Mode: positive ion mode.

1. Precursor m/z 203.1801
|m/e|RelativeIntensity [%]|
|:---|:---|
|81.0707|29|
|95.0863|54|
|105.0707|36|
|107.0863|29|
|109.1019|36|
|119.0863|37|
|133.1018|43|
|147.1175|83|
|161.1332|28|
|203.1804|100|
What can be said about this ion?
No confident formula. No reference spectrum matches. RT 4.6 min.

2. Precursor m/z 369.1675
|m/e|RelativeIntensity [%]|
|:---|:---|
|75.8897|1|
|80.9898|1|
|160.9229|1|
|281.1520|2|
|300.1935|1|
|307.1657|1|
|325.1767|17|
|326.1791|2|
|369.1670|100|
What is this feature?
No confident formula. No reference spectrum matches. RT 4.5 min.

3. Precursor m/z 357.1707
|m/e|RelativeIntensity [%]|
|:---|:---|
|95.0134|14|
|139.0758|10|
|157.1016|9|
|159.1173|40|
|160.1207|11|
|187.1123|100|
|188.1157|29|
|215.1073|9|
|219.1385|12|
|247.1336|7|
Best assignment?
Fragments with one fitting formula: 157.1016 C12H13+, 139.0758 C8H11O2+. No confident formula. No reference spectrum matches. RT 4.6 min.

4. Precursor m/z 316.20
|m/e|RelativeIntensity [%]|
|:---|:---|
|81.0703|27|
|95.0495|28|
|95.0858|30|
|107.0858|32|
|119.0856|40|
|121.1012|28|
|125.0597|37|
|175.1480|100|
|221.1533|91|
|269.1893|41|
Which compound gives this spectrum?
Fragments with one fitting formula: 125.0597 C7H9O2+, 119.0856 C9H11+, 107.0858 C8H11+, 95.0858 C7H11+, 95.0495 C6H7O+, 81.0703 C6H9+. No confident formula. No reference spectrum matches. RT 4.5 min.

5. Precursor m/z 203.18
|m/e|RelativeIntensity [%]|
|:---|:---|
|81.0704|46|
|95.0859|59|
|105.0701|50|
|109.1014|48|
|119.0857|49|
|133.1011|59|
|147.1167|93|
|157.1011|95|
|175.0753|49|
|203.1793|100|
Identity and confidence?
Fragments with one fitting formula: 119.0857 C9H11+, 109.1014 C8H13+, 105.0701 C8H9+, 95.0859 C7H11+, 81.0704 C6H9+. No confident formula. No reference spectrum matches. RT 4.4 min.

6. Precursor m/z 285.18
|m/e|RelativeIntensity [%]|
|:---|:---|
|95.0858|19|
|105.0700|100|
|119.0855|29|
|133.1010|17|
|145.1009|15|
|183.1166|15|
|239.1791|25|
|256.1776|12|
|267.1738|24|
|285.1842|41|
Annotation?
Fragments with one fitting formula: 119.0855 C9H11+, 105.0700 C8H9+, 95.0858 C7H11+. No confident formula. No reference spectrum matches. RT 4.4 min.

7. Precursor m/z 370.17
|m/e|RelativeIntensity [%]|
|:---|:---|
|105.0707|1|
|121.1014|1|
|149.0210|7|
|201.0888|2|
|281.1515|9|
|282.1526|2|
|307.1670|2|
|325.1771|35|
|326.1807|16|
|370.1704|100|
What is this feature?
Ion C20H26NaO5+, likely [M+Na]+ of C20H26O5; structure open. The selected precursor is its M+1 isotope peak. Confidence 0.79. RT 4.5 min.

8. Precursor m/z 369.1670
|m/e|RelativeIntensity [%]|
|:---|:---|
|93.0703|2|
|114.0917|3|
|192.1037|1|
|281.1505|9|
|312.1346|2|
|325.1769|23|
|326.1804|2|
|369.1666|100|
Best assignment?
Fragments with one fitting formula: 114.0917 C6H12NO+, 93.0703 C7H9+. No confident formula. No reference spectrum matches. RT 4.4 min.

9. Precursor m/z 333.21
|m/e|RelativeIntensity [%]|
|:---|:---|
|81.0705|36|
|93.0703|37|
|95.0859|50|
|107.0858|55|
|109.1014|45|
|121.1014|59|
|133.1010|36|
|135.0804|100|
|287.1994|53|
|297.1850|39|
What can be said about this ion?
Fragments with one fitting formula: 109.1014 C8H13+, 107.0858 C8H11+, 95.0859 C7H11+, 93.0703 C7H9+, 81.0705 C6H9+. No confident formula. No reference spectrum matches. RT 4.5 min.

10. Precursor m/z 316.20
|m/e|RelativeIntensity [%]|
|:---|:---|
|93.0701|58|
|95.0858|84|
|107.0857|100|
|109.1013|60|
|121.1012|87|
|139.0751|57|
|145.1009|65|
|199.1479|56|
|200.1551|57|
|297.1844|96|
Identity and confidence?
Ion formula probably C20H27O3+. The selected precursor is its M+1 isotope peak. Confidence 0.84. RT 4.4 min.

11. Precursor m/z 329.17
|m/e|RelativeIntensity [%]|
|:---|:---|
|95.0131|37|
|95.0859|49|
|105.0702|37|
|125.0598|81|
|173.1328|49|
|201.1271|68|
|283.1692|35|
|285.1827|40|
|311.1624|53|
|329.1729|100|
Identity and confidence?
Fragments with one fitting formula: 173.1328 C13H17+, 125.0598 C7H9O2+, 105.0702 C8H9+, 95.0859 C7H11+, 95.0131 C5H3O2+. No confident formula. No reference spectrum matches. RT 4.5 min.

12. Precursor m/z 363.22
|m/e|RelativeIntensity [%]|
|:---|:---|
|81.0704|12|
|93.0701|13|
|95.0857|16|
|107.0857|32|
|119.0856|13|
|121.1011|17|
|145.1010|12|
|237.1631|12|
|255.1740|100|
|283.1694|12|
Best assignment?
Fragments with one fitting formula: 119.0856 C9H11+, 107.0857 C8H11+, 95.0857 C7H11+, 93.0701 C7H9+, 81.0704 C6H9+. No confident formula. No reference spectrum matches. RT 4.4 min.

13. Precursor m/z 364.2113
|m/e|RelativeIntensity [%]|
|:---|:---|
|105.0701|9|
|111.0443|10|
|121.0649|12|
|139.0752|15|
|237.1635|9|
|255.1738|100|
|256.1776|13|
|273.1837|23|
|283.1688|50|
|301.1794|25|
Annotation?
Fragments with one fitting formula: 121.0649 C8H9O+, 111.0443 C6H7O2+, 105.0701 C8H9+. No confident formula. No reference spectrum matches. RT 4.4 min.

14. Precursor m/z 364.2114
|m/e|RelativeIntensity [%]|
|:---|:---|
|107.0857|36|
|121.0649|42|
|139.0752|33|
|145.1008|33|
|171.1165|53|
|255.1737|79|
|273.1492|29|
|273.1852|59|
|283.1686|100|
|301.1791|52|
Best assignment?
Fragments with one fitting formula: 171.1165 C13H15+, 121.0649 C8H9O+, 107.0857 C8H11+. No confident formula. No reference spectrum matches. RT 4.5 min.

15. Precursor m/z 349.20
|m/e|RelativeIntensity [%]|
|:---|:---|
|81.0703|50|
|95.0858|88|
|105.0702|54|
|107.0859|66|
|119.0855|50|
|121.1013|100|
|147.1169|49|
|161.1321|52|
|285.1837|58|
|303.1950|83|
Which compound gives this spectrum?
Fragments with one fitting formula: 161.1321 C12H17+, 119.0855 C9H11+, 107.0859 C8H11+, 105.0702 C8H9+, 95.0858 C7H11+, 81.0703 C6H9+. No confident formula. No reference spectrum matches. RT 4.5 min.

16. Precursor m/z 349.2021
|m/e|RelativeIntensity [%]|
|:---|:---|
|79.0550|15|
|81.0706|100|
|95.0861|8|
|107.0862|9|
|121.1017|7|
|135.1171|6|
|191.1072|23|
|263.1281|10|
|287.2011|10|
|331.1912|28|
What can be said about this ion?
Fragments with one fitting formula: 95.0861 C7H11+. No confident formula. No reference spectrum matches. RT 4.6 min.

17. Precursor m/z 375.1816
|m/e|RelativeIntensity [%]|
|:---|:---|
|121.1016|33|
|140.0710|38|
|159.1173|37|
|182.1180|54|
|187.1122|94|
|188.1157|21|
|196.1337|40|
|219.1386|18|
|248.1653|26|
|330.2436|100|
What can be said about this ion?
Fragments with one fitting formula: 140.0710 C7H10NO2+. No confident formula. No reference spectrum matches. RT 4.6 min.

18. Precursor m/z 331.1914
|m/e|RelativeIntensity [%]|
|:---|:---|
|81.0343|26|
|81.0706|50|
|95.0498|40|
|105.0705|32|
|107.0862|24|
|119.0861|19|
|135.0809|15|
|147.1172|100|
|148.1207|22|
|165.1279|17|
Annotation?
Fragments with one fitting formula: 165.1279 C11H17O+, 135.0809 C9H11O+, 119.0861 C9H11+, 105.0705 C8H9+. No confident formula. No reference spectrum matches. RT 4.6 min.

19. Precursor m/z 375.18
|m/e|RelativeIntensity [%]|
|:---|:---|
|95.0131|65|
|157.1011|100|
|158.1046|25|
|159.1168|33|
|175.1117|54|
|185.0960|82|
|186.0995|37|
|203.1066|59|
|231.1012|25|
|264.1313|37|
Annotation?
Fragments with one fitting formula: 157.1011 C12H13+, 95.0131 C5H3O2+. No confident formula. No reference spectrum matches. RT 4.4 min.

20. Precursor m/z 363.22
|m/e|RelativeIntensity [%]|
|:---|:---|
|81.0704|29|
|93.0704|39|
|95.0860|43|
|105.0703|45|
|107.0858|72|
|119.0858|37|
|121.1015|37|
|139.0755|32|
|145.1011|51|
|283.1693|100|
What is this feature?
Fragments with one fitting formula: 139.0755 C8H11O2+, 119.0858 C9H11+, 107.0858 C8H11+, 105.0703 C8H9+, 95.0860 C7H11+, 93.0704 C7H9+, 81.0704 C6H9+. No confident formula. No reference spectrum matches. RT 4.3 min.

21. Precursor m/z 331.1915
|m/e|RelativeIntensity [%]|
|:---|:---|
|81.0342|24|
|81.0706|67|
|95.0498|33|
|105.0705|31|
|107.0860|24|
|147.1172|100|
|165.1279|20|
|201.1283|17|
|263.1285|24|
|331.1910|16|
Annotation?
Fragments with one fitting formula: 165.1279 C11H17O+, 107.0860 C8H11+, 105.0705 C8H9+. No confident formula. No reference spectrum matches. RT 4.6 min.

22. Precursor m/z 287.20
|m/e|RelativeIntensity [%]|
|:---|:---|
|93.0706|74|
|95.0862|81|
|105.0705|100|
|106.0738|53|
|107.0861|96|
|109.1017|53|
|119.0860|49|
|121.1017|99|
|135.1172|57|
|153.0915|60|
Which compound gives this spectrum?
Fragments with one fitting formula: 153.0915 C9H13O2+, 119.0860 C9H11+, 109.1017 C8H13+, 107.0861 C8H11+, 105.0705 C8H9+. No confident formula. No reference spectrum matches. RT 4.5 min.

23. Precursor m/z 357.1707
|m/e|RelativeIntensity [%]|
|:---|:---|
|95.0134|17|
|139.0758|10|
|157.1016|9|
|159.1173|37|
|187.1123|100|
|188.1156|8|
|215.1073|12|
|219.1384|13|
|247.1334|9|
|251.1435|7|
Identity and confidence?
Fragments with one fitting formula: 157.1016 C12H13+, 139.0758 C8H11O2+. No confident formula. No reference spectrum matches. RT 4.6 min.

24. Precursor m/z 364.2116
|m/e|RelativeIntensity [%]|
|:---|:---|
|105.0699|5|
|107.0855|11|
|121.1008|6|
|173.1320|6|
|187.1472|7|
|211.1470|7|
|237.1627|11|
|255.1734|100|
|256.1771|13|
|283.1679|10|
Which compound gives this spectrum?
Fragments with one fitting formula: 107.0855 C8H11+, 105.0699 C8H9+. No confident formula. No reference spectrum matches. RT 4.4 min.

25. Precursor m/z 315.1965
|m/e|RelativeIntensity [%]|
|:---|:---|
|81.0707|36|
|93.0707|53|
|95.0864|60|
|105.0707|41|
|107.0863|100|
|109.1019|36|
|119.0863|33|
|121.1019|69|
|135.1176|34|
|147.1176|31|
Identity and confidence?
No confident formula. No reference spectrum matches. RT 4.6 min.

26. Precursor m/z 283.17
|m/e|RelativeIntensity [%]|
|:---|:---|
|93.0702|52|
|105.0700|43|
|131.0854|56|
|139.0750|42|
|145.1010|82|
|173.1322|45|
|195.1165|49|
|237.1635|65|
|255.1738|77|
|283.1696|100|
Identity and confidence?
Fragments with one fitting formula: 173.1322 C13H17+, 105.0700 C8H9+, 93.0702 C7H9+. No confident formula. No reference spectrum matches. RT 4.5 min.

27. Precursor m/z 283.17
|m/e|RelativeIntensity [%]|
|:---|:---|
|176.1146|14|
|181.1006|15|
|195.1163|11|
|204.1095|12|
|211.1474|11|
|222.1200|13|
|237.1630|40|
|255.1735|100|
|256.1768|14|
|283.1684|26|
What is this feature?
No confident formula. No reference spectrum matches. RT 4.4 min.

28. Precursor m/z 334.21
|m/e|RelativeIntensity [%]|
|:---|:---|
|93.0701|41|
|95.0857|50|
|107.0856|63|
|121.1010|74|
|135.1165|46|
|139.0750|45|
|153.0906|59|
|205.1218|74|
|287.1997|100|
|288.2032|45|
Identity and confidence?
Ion formula probably C20H29O4+. The selected precursor is its M+1 isotope peak. Confidence 0.58. RT 4.4 min.

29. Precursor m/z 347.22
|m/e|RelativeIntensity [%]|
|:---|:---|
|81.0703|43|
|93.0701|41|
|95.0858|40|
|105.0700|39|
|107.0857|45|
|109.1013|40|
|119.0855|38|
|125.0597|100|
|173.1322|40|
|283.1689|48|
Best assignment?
Fragments with one fitting formula: 173.1322 C13H17+, 125.0597 C7H9O2+, 119.0855 C9H11+, 109.1013 C8H13+, 107.0857 C8H11+, 105.0700 C8H9+, 95.0858 C7H11+, 93.0701 C7H9+, 81.0703 C6H9+. No confident formula. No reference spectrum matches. RT 4.4 min.

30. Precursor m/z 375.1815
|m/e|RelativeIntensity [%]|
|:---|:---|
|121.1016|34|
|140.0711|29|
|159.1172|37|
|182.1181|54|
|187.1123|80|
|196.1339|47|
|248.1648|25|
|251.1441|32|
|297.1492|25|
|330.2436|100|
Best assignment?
Fragments with one fitting formula: 140.0711 C7H10NO2+. No confident formula. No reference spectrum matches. RT 4.6 min.

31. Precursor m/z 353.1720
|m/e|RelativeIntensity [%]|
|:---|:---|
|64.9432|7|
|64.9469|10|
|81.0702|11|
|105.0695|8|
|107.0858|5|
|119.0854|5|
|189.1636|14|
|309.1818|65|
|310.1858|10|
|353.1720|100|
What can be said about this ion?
Fragments with one fitting formula: 119.0854 C9H11+, 107.0858 C8H11+, 105.0695 C8H9+, 81.0702 C6H9+. No confident formula. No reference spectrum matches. RT 4.5 min.

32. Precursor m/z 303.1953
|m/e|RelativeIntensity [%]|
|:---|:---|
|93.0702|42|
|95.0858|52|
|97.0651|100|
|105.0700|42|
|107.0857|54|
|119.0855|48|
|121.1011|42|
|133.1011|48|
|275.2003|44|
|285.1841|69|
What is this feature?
Fragments with one fitting formula: 119.0855 C9H11+, 107.0857 C8H11+, 105.0700 C8H9+, 97.0651 C6H9O+, 95.0858 C7H11+, 93.0702 C7H9+. No confident formula. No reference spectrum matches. RT 4.4 min.

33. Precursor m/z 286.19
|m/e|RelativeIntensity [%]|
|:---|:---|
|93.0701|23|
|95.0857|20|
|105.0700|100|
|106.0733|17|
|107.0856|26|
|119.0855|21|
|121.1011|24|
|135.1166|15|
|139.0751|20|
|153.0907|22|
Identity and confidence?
Fragments with one fitting formula: 119.0855 C9H11+, 107.0856 C8H11+, 105.0700 C8H9+, 95.0857 C7H11+, 93.0701 C7H9+. No confident formula. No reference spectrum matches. RT 4.5 min.

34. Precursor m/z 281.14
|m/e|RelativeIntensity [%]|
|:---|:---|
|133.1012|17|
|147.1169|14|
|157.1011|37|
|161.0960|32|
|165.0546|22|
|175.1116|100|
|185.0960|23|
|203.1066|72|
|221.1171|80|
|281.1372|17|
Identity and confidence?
Fragments with one fitting formula: 157.1011 C12H13+. No confident formula. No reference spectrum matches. RT 4.4 min.

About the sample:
Source: Euphorbiaceae
Instrument: Q-Exactive Plus
Study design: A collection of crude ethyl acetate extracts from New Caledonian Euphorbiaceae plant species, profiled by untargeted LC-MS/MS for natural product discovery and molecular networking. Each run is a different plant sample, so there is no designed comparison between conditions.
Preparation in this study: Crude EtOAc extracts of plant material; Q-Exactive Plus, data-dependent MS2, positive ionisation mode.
Sample metadata: setting: New Caledonia; extract: ethyl acetate; material: plant crude extract; method: Q-Exactive Plus, ddMS2, positive mode
Project: New Caledonian Euphorbiaceae part1
Repository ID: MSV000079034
